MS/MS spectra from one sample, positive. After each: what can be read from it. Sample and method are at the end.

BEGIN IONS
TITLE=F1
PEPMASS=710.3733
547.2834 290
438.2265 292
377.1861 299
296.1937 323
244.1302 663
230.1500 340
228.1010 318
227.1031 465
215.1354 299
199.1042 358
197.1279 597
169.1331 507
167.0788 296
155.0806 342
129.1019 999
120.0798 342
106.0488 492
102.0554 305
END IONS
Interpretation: Low-mass fragments fit 120.0798 C8H10N+, 106.0488 C3H8NO3+, 102.0554 C4H8NO2+. Possible markers: 120.0798 (phenylalanine immonium). No formula scored well. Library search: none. RT = 4.0 min

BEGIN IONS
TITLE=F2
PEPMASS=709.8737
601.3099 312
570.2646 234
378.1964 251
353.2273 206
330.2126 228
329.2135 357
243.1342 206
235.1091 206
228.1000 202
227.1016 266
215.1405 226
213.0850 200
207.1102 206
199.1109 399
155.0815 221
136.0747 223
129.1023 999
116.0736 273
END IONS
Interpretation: Low-mass fragments fit 129.1023 C6H13N2O+. No formula scored well. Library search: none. RT = 4.0 min

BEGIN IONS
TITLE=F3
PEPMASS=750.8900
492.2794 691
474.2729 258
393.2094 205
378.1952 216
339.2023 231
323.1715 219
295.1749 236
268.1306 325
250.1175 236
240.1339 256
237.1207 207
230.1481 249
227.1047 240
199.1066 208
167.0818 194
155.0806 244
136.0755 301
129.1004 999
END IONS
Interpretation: No formula scored well. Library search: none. RT = 4.1 min

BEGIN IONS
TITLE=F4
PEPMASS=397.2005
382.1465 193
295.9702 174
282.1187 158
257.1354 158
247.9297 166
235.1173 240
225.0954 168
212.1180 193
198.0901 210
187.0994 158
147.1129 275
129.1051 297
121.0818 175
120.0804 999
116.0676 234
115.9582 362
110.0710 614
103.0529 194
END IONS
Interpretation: Low-mass fragments fit 120.0804 C8H10N+. Possible markers: 120.0804 (phenylalanine immonium). No formula scored well. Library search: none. RT = 4.1 min

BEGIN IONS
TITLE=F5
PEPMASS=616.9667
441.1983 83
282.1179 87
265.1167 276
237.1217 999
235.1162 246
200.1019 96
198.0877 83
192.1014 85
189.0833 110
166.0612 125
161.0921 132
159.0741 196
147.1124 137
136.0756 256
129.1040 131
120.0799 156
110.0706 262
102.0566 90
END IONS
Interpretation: Low-mass fragments fit 147.1124 C6H15N2O2+, 120.0799 C8H10N+, 110.0706 C5H8N3+. Possible markers: 120.0799 (phenylalanine immonium), 110.0706 (histidine immonium). No formula scored well. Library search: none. RT = 4.3 min

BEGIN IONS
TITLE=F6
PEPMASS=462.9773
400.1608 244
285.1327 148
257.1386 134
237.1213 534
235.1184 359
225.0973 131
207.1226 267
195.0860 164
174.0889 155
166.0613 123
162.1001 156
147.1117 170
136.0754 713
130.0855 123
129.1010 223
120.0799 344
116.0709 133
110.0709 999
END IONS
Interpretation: Low-mass fragments fit 147.1117 C6H15N2O2+, 120.0799 C8H10N+, 116.0709 C5H10NO2+. Possible markers: 120.0799 (phenylalanine immonium). No formula scored well. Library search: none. RT = 4.3 min

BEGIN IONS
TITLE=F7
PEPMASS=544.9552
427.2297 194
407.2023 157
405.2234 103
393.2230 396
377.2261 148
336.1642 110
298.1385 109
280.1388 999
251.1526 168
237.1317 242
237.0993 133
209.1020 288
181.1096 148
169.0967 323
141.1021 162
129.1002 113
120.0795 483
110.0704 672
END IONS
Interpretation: Low-mass fragments fit 110.0704 C5H8N3+. Possible markers: 110.0704 (histidine immonium). No formula scored well. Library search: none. RT = 4.4 min

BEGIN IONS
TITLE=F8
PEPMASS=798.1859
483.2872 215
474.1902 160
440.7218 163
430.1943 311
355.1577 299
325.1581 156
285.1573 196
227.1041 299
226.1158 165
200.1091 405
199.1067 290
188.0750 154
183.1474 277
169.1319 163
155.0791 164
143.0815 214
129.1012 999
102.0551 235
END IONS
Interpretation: Low-mass fragments fit 102.0551 C4H8NO2+. No formula scored well. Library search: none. RT = 4.7 min

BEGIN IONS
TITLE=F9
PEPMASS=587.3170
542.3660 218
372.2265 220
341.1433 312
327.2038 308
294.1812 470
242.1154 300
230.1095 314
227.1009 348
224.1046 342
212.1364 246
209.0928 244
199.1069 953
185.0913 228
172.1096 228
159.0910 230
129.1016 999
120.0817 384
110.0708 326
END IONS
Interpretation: Low-mass fragments fit 159.0910 C10H11N2+, 110.0708 C5H8N3+. Possible markers: 159.0910 (tryptophan immonium), 110.0708 (histidine immonium). No formula scored well. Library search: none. RT = 4.8 min

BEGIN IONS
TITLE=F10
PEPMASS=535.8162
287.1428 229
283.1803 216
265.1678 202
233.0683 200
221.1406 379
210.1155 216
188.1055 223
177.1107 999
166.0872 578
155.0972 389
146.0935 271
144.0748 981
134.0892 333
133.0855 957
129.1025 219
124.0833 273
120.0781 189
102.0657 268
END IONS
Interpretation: Low-mass fragments fit 129.1025 C6H13N2O+, 102.0657 C3H8N3O+. No formula scored well. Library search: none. RT = 4.8 min

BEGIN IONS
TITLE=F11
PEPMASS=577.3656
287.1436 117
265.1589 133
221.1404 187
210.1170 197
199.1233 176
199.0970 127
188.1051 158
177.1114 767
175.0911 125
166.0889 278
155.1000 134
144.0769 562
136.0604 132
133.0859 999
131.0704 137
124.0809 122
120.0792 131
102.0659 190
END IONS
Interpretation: Low-mass fragments fit 131.0704 C6H11O3+. No formula scored well. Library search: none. RT = 4.9 min

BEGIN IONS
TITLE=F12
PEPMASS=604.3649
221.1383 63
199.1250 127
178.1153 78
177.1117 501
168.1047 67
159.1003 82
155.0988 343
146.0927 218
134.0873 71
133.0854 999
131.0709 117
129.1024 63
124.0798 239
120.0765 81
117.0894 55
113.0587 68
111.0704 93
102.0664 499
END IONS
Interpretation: Low-mass fragments fit 131.0709 C6H11O3+, 129.1024 C6H13N2O+. No formula scored well. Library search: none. RT = 5.0 min

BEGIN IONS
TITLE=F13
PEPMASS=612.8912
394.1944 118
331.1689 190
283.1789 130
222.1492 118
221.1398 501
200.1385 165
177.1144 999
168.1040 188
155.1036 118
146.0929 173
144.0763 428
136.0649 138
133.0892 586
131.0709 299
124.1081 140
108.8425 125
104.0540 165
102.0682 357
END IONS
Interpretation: Low-mass fragments fit 131.0709 C6H11O3+. No formula scored well. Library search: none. RT = 5.1 min

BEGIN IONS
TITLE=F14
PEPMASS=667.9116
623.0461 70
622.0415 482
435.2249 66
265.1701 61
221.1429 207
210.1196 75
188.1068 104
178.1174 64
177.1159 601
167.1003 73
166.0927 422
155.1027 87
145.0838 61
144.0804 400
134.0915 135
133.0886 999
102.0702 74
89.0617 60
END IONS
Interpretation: Low-mass fragments fit 144.0804 C10H10N+. No formula scored well. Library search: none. RT = 5.1 min

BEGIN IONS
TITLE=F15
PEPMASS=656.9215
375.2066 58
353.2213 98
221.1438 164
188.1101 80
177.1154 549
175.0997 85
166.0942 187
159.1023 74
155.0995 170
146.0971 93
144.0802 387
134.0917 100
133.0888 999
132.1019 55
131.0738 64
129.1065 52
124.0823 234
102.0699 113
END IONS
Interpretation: Low-mass fragments fit 159.1023 C8H15O3+, 146.0971 C10H12N+, 144.0802 C10H10N+. No formula scored well. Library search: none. RT = 5.2 min

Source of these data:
Source: Homo sapiens
MS platform: maXis
Preparation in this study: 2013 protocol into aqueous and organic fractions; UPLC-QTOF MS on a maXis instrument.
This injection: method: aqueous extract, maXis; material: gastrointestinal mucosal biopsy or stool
Data set: Human dataset
